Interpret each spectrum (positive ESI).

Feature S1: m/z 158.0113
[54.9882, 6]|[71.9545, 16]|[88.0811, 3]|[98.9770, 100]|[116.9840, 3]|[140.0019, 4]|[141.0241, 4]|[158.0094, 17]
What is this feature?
Reads as inorganic or metal-containing ion. Confidence 0.80. It comes off at 63 s.

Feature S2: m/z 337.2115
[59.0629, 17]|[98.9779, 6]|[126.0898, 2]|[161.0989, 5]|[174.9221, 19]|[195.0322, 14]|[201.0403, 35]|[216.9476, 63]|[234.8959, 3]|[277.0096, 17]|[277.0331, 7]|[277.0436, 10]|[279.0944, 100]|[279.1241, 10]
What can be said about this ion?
Tentative composition C18H34KO3+. Another ion of the same compound would help confirm this. Some main peaks are unassigned, so the spectrum may be mixed. It comes off at 64 s.

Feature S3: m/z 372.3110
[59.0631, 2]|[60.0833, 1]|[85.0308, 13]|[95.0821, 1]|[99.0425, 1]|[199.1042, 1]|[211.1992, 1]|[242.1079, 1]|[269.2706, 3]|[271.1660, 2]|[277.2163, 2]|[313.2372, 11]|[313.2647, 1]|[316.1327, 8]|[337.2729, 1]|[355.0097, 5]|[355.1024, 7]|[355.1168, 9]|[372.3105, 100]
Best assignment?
Tentative composition C21H42NO4+. It comes off at 64 s.

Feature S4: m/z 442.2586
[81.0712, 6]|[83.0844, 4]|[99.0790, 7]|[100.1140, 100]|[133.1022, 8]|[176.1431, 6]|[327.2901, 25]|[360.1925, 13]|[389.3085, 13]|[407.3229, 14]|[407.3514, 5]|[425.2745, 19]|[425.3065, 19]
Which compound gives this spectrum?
Fragments with one fitting formula: 133.1022 C10H13+, 81.0712 C6H9+. It comes off at 64 s.

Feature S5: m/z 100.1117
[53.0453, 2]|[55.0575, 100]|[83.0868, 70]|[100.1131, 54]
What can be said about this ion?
Ion formula C6H14N+; adduct and structure open. It comes off at 66 s.

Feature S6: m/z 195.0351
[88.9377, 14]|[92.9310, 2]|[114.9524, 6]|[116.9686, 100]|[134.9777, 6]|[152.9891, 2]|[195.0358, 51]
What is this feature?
Reads as inorganic or metal-containing ion. Confidence 0.80. It comes off at 66 s.

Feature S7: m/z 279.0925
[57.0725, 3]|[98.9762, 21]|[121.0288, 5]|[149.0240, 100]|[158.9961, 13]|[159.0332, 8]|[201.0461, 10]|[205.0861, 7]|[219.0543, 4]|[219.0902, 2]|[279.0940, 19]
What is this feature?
Ion formula C18H16OP+; adduct and structure open. Some main peaks are unassigned, so the spectrum may be mixed. It comes off at 67 s.

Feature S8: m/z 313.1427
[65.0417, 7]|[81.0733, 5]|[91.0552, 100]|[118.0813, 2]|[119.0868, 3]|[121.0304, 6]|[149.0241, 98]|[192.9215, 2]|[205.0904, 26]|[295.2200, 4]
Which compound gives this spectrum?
[M+H]+ of C19H20O4; probably Benzyl butyl phthalate, CCCCOC(=O)c1ccccc1C(=O)OCc1ccccc1 or a near isomer. Class: Benzene and substituted derivatives. Confidence 0.81. It comes off at 67 s.
Assigned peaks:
  m/z 149.0241 C8H5O3+
  m/z 91.0552 C7H7+
Possible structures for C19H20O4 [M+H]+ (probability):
  Benzyl butyl phthalate, CCCCOC(=O)c1ccccc1C(=O)OCc1ccccc1 (0.45)
  not listed (0.55)

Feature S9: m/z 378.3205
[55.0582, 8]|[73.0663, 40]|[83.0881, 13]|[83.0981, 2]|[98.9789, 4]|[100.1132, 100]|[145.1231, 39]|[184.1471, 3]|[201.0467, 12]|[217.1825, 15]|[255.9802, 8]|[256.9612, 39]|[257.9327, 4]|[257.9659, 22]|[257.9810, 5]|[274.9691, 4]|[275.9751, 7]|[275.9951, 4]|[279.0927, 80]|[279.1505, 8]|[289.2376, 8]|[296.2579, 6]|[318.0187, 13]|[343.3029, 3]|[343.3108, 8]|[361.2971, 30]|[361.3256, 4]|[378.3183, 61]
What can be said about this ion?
Mass differences fit NH3 to 361.2971. Fragments with one fitting formula: 145.1231 C8H17O2+, 100.1132 C6H14N+. It comes off at 67 s.

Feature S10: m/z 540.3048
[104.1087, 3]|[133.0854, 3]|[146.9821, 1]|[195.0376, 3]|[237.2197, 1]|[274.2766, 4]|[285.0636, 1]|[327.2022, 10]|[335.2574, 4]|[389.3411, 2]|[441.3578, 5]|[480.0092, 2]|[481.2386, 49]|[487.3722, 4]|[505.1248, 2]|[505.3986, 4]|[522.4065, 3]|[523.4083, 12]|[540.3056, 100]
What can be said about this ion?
Ion formula C26H48NNaO7P+; adduct and structure open. Another ion of the same compound would help confirm this. It comes off at 68 s.

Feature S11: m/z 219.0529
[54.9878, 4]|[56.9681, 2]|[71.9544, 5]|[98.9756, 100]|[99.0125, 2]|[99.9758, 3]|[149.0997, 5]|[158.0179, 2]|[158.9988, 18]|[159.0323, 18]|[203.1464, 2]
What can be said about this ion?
Reads as metal adduct ion. Confidence 0.60. It comes off at 68 s.

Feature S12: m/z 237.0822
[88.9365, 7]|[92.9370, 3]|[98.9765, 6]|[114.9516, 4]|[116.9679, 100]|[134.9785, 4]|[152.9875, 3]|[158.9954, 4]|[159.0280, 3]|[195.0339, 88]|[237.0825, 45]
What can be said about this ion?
Likely calcium adduct ion: CaC8H21O3S+. Confidence 0.93. It comes off at 69 s.

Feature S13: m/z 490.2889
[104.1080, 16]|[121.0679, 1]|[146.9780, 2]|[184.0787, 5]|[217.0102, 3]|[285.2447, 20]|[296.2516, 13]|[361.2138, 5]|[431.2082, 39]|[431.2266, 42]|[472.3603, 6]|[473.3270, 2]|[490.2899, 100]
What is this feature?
Ion formula C22H46NNaO7P+; adduct and structure open. This scan alone may not settle the call. It comes off at 69 s.

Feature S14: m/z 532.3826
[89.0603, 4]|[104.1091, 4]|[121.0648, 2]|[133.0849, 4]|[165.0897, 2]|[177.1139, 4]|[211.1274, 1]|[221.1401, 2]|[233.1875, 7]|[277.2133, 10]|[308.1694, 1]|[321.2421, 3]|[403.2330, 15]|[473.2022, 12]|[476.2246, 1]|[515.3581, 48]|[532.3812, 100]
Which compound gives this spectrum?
[M+NH4]+ of C28H50O8, probably CC(C)(C)CC(C)(C)c1ccc(OCCOCCOCCOCCOCCOCCOCCO)cc1. Confidence 0.72. It comes off at 70 s.
Assigned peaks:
  m/z 532.3812 precursor
  m/z 515.3581 C28H51O8+ loss of NH3
  m/z 403.2330 C20H35O8+ (piece *c1ccc(OCCOCCOCCOCCOCCOCCOCCO)cc1)
  m/z 121.0648 C8H9O+
Possible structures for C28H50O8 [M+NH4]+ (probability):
  CC(C)(C)CC(C)(C)c1ccc(OCCOCCOCCOCCOCCOCCOCCO)cc1 (0.72)
  CCCCCC(C)(C)c1ccc(OCCOCCOCCOCCOCCOCCOCCO)cc1 (0.03)
  not listed (0.25)

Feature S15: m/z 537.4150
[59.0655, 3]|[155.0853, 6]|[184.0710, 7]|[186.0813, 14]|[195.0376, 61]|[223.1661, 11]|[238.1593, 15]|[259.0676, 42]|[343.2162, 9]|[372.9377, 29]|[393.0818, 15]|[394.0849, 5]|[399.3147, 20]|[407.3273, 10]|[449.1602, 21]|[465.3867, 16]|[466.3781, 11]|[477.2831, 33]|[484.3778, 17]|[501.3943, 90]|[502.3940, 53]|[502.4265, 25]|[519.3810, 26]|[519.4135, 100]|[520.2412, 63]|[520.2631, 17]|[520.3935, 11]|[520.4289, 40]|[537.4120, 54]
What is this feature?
Mass differences fit NH3 to 520.3935, 2 H2O to 501.3943. Fragments with one fitting formula: 155.0853 C12H11+. It comes off at 70 s.

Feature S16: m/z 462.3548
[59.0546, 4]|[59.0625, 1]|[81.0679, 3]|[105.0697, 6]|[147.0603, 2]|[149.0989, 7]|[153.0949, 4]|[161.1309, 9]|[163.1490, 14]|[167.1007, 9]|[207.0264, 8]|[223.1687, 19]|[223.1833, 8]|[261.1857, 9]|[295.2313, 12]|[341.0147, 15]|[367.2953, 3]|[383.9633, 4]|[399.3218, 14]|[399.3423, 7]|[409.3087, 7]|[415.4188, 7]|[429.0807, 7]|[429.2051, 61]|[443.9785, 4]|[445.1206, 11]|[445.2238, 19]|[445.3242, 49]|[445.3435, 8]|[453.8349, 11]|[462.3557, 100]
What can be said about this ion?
Tentative composition C28H48NO4+. This scan alone may not settle the call. It comes off at 74 s.

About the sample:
Organism: Homo sapiens
Sample: time: baseline before first ECT; treatment: electroconvulsive therapy; material: blood plasma; clinical group: treatment-resistant depression; method: QTOF positive mode
Data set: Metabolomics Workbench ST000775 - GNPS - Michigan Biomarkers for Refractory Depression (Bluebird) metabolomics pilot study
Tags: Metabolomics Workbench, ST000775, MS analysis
